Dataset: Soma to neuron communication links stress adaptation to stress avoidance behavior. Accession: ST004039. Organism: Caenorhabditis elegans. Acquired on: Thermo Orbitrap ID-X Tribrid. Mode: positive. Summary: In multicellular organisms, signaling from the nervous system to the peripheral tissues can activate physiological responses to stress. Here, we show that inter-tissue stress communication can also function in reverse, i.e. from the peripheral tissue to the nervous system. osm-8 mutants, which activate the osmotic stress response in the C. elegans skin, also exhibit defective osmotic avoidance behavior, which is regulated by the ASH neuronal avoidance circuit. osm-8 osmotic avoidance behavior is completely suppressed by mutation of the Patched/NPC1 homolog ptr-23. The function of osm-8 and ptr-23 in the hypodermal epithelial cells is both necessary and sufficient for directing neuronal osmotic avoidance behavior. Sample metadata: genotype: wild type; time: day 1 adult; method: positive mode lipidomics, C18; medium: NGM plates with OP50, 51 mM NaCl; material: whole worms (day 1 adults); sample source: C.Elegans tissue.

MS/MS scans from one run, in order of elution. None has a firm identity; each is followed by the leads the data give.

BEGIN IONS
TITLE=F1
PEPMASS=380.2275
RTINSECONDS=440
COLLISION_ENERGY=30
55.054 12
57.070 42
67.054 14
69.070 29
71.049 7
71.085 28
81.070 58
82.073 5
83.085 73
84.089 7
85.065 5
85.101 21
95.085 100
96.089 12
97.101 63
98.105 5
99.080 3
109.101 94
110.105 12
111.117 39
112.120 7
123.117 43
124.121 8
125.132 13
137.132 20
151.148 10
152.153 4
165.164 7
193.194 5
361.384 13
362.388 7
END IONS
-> Best ion formula, uncertain: C17H34NO8+. Another ion of the same compound would help confirm this.
Peaks: 55.054 C4H7+; 57.070 C4H9+; 67.054 C5H7+; 69.070 C5H9+; 71.049 C4H7O+; 71.085 C5H11+; 81.070 C6H9+; 83.085 C6H11+; 85.065 C5H9O+; 85.101 C6H13+; 95.085 C7H11+; 97.101 C7H13+; 109.101 C8H13+; 111.117 C8H15+; 123.117 C9H15+; 125.132 C9H17+; 137.132 C10H17+; 151.148 C11H19+; 193.194 C14H25+

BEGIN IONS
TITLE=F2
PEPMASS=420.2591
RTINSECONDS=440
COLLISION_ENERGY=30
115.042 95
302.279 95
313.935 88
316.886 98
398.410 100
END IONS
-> Best ion formula, uncertain: C20H38NO8+. A better scan would help confirm this. The spectrum may be mixed.

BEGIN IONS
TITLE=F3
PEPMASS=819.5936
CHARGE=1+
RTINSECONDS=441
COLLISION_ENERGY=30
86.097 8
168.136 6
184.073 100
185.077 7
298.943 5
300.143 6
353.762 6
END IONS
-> Tentatively the lipid PC 36:2;O2 (C44H84NO10P, [M+H]+). The selected precursor is its M+1 isotope peak.

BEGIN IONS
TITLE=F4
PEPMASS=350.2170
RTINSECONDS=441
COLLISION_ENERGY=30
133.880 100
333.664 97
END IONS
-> Best ion formula, uncertain: C16H32NO7+. Another ion of the same compound would help confirm this. Some main peaks are unassigned, so the spectrum may be mixed.

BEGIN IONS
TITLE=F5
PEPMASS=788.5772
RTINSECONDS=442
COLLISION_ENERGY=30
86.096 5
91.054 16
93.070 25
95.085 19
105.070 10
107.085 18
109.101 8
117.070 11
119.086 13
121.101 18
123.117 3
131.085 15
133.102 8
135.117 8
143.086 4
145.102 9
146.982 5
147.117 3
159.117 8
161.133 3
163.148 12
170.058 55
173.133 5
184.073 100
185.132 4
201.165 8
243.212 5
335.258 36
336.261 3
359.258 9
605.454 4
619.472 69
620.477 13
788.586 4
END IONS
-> Best ion formula, uncertain: C43H83NO9P+. A better scan would help confirm this. The spectrum may be mixed.
Peaks: 86.096 C5H12N+; 91.054 C7H7+; 93.070 C7H9+; 95.085 C7H11+; 105.070 C8H9+; 107.085 C8H11+; 109.101 C8H13+; 117.070 C9H9+; 119.086 C9H11+; 121.101 C9H13+; 131.085 C10H11+; 133.102 C10H13+; 135.117 C10H15+; 143.086 C11H11+; 145.102 C11H13+; 159.117 C12H15+; 163.148 C12H19+; 170.058 C4H13NO4P+; 173.133 C13H17+; 184.073 C5H15NO4P+; 335.258 C21H35O3+; 359.258 C23H35O3+; 605.454 C33H66O7P+; 788.586 C43H83NO9P+ precursor

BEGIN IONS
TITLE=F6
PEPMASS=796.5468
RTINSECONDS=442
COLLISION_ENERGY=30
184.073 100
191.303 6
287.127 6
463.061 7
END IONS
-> Probably PC 36:5;O, C44H78NO9P, as [M+H]+.
Peaks: 184.073 C5H15NO4P+; 287.127 C17H19O4+

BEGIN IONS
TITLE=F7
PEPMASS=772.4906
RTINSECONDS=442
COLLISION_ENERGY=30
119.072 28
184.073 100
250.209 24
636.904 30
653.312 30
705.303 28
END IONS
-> Best ion formula, uncertain: C42H72NNaO8P+. Another ion of the same compound would help confirm this.

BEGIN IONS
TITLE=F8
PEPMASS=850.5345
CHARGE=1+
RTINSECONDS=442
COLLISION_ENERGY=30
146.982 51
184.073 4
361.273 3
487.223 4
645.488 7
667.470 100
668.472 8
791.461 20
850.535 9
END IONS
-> C48H78NNaO8P+; most likely C48H78NO8P as [M+Na]+. No structure assigned.
Peaks: 146.982 C2H5NaO4P+; 487.223 C27H36O6P+; 645.488 C43H65O4+; 791.461 C45H69NaO8P+ (loss of C3H9N); 850.535 C48H78NNaO8P+ precursor

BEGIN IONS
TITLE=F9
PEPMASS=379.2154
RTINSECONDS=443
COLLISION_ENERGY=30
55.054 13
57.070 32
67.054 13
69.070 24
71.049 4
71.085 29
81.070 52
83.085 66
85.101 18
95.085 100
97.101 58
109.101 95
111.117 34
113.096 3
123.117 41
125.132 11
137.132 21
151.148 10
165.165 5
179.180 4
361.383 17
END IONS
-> Best ion formula, uncertain: C17H32NO8+. The selected precursor is its M+1 isotope peak. The spectrum may be mixed.

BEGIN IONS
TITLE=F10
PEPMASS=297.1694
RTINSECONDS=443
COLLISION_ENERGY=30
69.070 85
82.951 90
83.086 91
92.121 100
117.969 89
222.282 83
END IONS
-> Best ion formula, uncertain: C16H25O5+. Another ion of the same compound would help confirm this. Some main peaks are unassigned, so the spectrum may be mixed. The spectrum may be mixed.

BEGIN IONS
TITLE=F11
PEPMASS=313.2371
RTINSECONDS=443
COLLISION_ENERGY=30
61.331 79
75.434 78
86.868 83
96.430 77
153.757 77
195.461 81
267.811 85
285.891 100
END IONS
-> Best ion formula, uncertain: C18H33O4+. Some main peaks are unassigned, so the spectrum may be mixed.

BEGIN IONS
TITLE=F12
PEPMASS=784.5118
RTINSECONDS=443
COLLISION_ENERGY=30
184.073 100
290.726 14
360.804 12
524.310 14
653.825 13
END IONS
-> Probably PC 34:5;O2, C42H74NO10P, as [M+H]+.
Peaks: 184.073 C5H15NO4P+

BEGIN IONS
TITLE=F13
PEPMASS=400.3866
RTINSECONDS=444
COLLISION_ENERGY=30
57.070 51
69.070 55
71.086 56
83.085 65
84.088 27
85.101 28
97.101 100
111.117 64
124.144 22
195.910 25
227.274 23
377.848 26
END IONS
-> C25H51O3+; most likely C25H50O3 as [M+H]+. No structure assigned. The selected precursor is its M+1 isotope peak.

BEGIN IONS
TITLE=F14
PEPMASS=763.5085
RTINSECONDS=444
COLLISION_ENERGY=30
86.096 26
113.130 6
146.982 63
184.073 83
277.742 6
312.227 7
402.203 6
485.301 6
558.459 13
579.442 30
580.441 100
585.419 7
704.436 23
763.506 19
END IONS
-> Best ion formula, uncertain: C41H74NNaO8P+. The selected precursor is its M+1 isotope peak.

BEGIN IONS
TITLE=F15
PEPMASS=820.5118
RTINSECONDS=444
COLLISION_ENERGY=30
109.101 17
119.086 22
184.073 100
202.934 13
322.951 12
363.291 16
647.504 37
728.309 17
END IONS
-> Probably PS 39:7, C45H74NO10P, as [M+H]+.
Peaks: 109.101 C8H13+; 119.086 C9H11+; 184.073 C5H15NO4P+; 363.291 C26H37N+•

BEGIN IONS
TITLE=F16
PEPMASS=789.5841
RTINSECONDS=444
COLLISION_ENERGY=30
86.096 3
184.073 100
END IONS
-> Best ion formula, uncertain: C43H83NO9P+. The spectrum may be mixed.
